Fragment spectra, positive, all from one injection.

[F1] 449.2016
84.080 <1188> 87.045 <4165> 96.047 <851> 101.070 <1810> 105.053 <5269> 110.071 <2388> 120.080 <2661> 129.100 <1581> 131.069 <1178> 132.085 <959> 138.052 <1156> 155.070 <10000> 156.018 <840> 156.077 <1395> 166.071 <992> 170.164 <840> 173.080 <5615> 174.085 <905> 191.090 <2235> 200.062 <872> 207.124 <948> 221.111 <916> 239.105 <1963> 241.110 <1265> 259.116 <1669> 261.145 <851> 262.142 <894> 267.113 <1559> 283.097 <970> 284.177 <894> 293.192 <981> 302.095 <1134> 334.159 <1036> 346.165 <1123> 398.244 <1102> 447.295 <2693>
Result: By mass alone: 170.164 C9H20N3+, 120.080 C8H10N+, 87.045 C4H7O2+, 84.080 C5H10N+. Retention time: 4.6 min.

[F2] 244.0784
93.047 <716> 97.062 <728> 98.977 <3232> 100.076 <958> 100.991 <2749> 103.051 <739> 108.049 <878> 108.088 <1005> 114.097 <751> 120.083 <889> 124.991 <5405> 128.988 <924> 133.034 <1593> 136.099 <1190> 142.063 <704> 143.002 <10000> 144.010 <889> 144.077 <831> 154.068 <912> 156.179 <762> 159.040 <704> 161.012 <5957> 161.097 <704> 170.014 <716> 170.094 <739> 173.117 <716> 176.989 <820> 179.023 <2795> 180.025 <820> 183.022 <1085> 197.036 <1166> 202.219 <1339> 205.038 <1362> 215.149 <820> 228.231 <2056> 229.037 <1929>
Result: By mass alone: 100.076 C5H10NO+. Retention time: 4.6 min.

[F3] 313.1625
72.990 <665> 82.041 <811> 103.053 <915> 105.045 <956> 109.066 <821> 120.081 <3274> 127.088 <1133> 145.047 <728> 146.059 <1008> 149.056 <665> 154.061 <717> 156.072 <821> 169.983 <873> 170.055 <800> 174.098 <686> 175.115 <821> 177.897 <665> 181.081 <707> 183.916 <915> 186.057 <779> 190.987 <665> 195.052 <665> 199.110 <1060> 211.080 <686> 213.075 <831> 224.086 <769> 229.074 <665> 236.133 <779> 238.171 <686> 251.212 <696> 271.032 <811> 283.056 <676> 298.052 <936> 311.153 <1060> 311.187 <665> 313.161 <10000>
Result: By mass alone: 170.055 C6H8N3O3+, 120.081 C8H10N+, 109.066 C7H9O+, 105.045 C6H5N2+. Retention time: 4.7 min.

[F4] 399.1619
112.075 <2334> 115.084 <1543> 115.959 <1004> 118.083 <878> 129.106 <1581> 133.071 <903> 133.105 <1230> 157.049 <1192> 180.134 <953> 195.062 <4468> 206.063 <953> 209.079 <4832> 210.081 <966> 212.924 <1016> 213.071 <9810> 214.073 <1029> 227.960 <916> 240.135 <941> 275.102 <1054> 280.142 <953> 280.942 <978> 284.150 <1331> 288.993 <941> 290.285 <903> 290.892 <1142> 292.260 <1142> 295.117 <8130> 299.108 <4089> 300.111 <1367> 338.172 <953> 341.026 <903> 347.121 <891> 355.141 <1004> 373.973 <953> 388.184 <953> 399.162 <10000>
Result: The ion is C17H28NaO9+. A better scan would help confirm this. Retention time: 4.7 min.

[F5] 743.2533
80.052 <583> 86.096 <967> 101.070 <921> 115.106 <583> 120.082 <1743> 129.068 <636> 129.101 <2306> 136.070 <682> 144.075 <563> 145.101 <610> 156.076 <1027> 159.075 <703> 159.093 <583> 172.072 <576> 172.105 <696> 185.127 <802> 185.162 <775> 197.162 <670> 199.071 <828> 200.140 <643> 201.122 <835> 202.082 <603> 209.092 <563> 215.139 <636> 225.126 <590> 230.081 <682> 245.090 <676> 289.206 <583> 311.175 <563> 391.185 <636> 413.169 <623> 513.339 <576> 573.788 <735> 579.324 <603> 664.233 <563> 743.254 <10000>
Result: By mass alone: 159.075 C6H11N2O3+, 156.076 C6H10N3O2+, 145.101 C11H13+, 101.070 C4H9N2O+, 86.096 C5H12N+. Retention time: 4.7 min.

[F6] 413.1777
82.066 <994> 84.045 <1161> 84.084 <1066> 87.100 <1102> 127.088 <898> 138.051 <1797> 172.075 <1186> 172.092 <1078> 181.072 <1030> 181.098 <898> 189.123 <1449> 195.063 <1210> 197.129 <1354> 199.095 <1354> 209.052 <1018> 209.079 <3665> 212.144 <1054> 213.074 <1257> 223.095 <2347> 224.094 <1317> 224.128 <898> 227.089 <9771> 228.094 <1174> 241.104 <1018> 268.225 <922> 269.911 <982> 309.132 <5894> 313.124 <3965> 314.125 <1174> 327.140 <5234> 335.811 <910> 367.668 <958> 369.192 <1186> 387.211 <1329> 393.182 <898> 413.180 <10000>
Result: Ion C18H30NaO9+, likely [M+Na]+ of C18H30O9; structure open. A better scan would help confirm this. Retention time: 4.7 min.
Annotated peaks: 195.063 C8H12NaO4+; 199.095 C10H15O4+; 209.079 C9H14NaO4+; 213.074 C8H14NaO5+; 227.089 C9H16NaO5+; 241.104 C10H18NaO5+; 313.124 C13H22NaO7+; 327.140 C14H24NaO7+ loss of C4H6O2

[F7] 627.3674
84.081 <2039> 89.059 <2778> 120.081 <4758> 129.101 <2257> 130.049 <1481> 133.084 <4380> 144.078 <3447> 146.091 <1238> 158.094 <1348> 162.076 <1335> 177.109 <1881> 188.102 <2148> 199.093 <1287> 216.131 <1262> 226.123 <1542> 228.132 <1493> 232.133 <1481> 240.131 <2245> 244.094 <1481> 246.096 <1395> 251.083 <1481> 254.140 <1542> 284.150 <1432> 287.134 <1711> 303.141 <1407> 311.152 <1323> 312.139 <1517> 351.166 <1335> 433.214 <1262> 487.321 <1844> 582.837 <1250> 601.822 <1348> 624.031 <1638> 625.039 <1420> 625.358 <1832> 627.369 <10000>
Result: By mass alone: 130.049 C5H8NO3+, 120.081 C8H10N+, 84.081 C5H10N+. Retention time: 4.8 min.

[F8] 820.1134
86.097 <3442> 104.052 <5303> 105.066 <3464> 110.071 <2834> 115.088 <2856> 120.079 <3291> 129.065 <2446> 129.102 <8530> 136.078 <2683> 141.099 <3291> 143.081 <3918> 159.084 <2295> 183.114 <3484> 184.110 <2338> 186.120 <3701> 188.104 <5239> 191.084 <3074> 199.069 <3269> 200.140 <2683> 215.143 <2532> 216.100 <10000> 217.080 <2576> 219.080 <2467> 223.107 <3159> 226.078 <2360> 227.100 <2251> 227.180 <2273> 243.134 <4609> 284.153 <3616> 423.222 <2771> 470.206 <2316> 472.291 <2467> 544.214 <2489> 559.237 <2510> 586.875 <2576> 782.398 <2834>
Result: By mass alone: 143.081 C6H11N2O2+, 129.102 C6H13N2O+, 129.065 C5H9N2O2+, 105.066 C3H9N2O2+. Retention time: 4.8 min.

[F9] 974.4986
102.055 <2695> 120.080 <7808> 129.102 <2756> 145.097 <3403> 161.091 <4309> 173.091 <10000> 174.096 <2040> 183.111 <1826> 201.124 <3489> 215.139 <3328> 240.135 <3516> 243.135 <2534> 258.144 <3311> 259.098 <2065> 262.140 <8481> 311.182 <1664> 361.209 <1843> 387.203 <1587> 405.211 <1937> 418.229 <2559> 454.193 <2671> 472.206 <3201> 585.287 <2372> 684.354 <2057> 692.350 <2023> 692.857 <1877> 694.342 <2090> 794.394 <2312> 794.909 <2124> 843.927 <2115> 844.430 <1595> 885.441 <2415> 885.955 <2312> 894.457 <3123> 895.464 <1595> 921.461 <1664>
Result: By mass alone: 173.091 C7H13N2O3+, 161.091 C6H13N2O3+, 145.097 C6H13N2O2+, 120.080 C8H10N+, 102.055 C4H8NO2+. Retention time: 4.9 min.

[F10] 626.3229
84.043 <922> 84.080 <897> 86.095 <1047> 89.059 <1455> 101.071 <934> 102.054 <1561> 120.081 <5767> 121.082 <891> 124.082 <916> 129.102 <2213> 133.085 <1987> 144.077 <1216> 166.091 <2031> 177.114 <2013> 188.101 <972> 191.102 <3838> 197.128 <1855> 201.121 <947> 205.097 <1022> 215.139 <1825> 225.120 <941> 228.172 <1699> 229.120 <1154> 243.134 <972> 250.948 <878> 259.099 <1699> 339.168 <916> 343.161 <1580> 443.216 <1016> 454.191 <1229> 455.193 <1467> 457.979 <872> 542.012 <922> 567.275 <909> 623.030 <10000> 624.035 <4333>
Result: By mass alone: 120.081 C8H10N+, 101.071 C4H9N2O+, 89.059 C4H9O2+, 84.080 C5H10N+. Retention time: 4.9 min.

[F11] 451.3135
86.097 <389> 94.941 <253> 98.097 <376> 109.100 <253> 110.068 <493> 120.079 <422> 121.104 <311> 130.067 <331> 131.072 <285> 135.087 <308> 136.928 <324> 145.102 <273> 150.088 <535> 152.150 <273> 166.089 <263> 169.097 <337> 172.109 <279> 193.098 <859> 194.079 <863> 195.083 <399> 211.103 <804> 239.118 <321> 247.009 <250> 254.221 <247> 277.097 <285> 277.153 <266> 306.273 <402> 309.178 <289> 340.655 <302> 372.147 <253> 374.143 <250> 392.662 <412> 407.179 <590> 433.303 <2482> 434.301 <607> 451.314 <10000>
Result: Tentative composition C23H44N2NaO5+. Retention time: 5.0 min.

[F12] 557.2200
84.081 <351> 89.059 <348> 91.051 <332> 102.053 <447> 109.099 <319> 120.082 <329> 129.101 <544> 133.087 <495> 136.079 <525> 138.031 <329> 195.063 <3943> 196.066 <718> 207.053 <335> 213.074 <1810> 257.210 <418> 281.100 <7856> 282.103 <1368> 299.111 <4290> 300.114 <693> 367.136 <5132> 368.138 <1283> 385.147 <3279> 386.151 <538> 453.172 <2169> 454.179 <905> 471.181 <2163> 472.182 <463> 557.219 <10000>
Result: Likely CC(O)CC(=O)OC(C)CC(=O)OC(C)CC(=O)OC(C)CC(=O)OC(C)CC(=O)OC(C)CC(=O)O (C24H38O13, [M+Na]+). Class: Carboxylic acids and derivatives. Retention time: 5.0 min.
Annotated peaks: 89.059 C4H9O2+; 133.087 C6H13O3+ (*C(C)OC(=O)CC(C)O); 195.063 C8H12NaO4+; 213.074 C8H14NaO5+; 257.210 C15H29O3+; 281.100 C12H18NaO6+; 367.136 C16H24NaO8+; 453.172 C20H30NaO10+; 454.179 C20H31NaO10+•; 471.181 C20H32NaO11+ loss of C4H6O2; 557.219 C24H38NaO13+ precursor
Ranked candidates for C24H38O13 [M+Na]+: CC(O)CC(=O)OC(C)CC(=O)OC(C)CC(=O)OC(C)CC(=O)OC(C)CC(=O)OC(C)CC(=O)O: 0.77; something else: 0.23

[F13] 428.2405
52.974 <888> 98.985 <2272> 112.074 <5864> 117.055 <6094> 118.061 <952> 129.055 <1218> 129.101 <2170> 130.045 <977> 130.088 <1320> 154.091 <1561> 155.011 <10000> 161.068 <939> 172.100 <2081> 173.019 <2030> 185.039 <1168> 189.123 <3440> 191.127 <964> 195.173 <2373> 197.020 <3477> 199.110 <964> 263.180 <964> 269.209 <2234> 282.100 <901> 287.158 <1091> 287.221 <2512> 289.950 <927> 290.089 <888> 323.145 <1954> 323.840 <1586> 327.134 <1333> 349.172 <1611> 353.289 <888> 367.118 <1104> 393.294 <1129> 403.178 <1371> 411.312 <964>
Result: Precursor loses C2H8NO4P to 287.221. By mass alone: 117.055 C5H9O3+. Retention time: 5.0 min.

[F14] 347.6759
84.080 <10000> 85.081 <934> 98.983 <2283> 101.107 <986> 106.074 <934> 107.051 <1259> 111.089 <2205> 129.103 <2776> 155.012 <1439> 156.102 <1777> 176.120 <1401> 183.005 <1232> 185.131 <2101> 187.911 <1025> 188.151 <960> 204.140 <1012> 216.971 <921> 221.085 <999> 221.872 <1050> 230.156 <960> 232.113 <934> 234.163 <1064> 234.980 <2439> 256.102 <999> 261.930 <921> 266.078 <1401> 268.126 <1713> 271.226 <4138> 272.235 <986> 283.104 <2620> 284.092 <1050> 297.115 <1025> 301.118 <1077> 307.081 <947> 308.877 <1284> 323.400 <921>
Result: By mass alone: 101.107 C5H13N2+, 84.080 C5H10N+. Retention time: 5.0 min.

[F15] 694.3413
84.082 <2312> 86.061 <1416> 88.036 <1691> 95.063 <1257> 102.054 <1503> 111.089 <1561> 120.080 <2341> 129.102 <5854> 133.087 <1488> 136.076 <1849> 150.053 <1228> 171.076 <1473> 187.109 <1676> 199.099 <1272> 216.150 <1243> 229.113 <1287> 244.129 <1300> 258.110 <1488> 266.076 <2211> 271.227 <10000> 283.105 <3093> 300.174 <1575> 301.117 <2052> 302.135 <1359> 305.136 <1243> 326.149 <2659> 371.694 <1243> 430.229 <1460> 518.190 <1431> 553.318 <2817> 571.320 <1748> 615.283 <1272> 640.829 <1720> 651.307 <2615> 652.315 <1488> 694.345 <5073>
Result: By mass alone: 171.076 C7H11N2O3+, 120.080 C8H10N+, 102.054 C4H8NO2+, 86.061 C4H8NO+. Retention time: 5.0 min.

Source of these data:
Listed for the study as a whole: Staphylococcus aureus, Staphylococcus haemolyticus, Acinetobacter pittii, Pantoea conspicua
Mass spectrometer: maXis
Material: bacterial isolate extract
Extract: 50% methanol
Method: C18 reversed phase, positive mode, maXis Impact
Title: Metabolome vs Metagenome Project
MassIVE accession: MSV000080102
